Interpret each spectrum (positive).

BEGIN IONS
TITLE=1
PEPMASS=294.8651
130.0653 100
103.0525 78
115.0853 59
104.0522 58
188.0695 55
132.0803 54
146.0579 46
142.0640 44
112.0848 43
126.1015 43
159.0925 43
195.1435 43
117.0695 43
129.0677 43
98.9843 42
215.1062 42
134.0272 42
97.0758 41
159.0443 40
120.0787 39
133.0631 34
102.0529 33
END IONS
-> No confident formula. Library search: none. Retention 5.1 min.

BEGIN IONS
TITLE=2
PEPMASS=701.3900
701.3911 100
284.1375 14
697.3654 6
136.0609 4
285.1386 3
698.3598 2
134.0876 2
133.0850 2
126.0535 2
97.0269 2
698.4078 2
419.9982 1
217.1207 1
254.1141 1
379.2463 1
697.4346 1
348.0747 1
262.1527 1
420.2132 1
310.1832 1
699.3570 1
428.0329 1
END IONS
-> Best ion formula, uncertain: C30H62NaO16+. This ion alone may not settle the call. Retention 5.4 min.

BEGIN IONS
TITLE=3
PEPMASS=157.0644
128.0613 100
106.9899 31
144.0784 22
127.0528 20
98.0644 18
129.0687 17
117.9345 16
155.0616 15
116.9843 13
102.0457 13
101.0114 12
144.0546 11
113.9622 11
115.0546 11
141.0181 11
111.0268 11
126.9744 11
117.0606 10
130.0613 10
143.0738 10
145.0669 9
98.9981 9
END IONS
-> Best ion formula, uncertain: C11H9O+. Much of the strong signal is not assigned to this ion. Retention 5.6 min.

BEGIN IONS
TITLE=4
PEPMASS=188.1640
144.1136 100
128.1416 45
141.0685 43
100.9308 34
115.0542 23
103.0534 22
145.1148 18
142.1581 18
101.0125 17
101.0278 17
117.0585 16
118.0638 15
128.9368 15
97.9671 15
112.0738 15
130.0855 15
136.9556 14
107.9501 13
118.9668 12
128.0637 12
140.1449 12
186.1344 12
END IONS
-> Likely formula C10H21NO2 ([M+H]+, ion C10H22NO2+). Much of the strong signal is not assigned to this ion. Retention 5.7 min.

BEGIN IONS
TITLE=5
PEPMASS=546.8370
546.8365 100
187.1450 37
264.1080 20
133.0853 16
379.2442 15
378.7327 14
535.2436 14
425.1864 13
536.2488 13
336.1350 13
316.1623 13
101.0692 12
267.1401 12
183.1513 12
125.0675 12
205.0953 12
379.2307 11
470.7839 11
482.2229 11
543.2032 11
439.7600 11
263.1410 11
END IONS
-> Small ions: 101.0692 C4H9N2O+. No confident formula. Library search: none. Retention 5.7 min.

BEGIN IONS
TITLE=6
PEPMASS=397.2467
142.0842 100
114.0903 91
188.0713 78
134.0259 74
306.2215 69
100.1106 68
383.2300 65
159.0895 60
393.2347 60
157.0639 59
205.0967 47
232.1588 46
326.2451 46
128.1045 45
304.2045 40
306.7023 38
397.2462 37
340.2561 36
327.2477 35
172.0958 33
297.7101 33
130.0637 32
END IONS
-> Small ions: 100.1106 C6H14N+. No confident formula. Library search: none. Retention 5.9 min.

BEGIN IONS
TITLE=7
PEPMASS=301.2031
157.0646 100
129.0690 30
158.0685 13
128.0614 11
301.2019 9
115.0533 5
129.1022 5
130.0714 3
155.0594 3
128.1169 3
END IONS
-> Best ion formula, uncertain: C17H25N4O+. (p = 0.51). Retention 6.1 min.
Assigned peaks: 115.0533 = C9H7+ (loss of C8H18N4O); 129.0690 = C10H9+ (loss of C7H16N4O); 129.1022 = C6H13N2O+ (loss of C11H12N2); 157.0646 = C11H9O+ (loss of C6H16N4); 301.2019 = precursor

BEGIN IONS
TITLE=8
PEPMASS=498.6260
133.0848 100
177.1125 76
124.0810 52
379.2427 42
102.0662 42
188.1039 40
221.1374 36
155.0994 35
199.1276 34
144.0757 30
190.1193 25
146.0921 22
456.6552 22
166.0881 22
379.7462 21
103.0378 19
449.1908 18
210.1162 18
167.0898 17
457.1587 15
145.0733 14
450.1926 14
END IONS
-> Small ions: 103.0378 C4H7O3+. No confident formula. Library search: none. Retention 6.5 min.

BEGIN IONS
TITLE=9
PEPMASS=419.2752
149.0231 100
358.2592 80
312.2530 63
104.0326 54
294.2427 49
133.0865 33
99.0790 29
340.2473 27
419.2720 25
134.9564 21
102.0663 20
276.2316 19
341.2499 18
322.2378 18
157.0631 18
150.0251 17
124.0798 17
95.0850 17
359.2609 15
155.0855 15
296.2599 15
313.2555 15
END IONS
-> Small ions: 104.0326 C3H6NO3+. No confident formula. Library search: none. Retention 6.7 min.

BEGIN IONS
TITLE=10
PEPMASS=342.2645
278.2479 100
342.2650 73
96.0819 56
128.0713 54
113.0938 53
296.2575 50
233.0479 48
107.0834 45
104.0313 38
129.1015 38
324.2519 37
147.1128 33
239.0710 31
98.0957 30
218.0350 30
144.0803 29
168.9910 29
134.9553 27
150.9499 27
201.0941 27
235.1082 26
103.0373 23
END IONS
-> Best ion formula, uncertain: C19H36NO4+. (p = 0.68). Retention 7.8 min.
Assigned peaks: 96.0819 = C6H10N+; 98.0957 = C6H12N+; 103.0373 = C4H7O3+; 107.0834 = C8H11+; 113.0938 = C7H13O+; 128.0713 = C6H10NO2+; 144.0803 = C10H10N+ (loss of C9H26O4); 278.2479 = C18H32NO+ (loss of CH2O2 + H2O); 296.2575 = C18H34NO2+ (loss of CH2O2); 324.2519 = C19H34NO3+ (loss of H2O); 342.2650 = precursor

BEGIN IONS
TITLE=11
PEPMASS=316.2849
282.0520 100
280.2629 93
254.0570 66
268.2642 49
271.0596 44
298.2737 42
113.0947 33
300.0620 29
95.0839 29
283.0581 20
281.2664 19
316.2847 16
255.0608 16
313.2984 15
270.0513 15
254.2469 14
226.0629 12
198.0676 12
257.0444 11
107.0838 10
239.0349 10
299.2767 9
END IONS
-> Losses from the precursor: H2O to 298.2737, 2 H2O to 280.2629. No confident formula. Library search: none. Retention 7.9 min.

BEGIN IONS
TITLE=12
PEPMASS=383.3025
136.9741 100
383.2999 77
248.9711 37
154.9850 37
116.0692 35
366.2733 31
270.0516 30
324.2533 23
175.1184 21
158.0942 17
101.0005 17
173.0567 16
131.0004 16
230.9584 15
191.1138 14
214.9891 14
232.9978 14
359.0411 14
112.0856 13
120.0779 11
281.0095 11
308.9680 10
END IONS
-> Best ion formula, uncertain: C20H39N4O3+. This scan alone may not settle the call. Much of the strong signal is not assigned to this ion. Retention 8.6 min.

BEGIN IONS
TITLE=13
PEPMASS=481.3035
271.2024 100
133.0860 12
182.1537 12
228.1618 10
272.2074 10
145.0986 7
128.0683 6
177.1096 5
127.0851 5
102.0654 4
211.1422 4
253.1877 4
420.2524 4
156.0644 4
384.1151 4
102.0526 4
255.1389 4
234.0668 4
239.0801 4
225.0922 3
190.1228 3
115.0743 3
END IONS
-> Formula candidates: C29H41N2O4+ (96% of fragment height). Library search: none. Retention 8.8 min.

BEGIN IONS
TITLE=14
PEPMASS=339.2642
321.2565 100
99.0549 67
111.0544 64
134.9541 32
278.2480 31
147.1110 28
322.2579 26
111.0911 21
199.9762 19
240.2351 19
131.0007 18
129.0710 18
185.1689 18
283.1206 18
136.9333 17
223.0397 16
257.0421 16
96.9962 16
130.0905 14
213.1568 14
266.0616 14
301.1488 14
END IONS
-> Losses from the precursor: H2O to 321.2565. No confident formula. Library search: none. Retention 9.0 min.

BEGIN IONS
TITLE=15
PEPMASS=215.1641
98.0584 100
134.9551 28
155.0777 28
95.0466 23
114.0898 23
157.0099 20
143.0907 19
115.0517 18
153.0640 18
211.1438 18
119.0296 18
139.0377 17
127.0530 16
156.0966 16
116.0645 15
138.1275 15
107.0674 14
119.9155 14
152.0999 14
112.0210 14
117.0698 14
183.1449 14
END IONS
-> Small ions: 138.1275 C9H16N+. No confident formula. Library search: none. Retention 9.8 min.

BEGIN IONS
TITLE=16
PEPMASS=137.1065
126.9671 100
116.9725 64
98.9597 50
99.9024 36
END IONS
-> Best ion formula, uncertain: C8H13N2+. Much of the strong signal is not assigned to this ion. Retention 11.2 min.

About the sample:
Sample origin: Photorhabdus or Xenorhabdus
MS platform: impact
Study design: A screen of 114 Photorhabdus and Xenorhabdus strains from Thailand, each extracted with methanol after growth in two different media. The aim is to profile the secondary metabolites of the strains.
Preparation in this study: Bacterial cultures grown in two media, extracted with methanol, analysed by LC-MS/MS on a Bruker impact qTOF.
Material: bacterial culture extract
Extract: methanol
Method: Bruker impact qTOF LC-MS/MS
Study: PhotoXeno Thai screen
Accession: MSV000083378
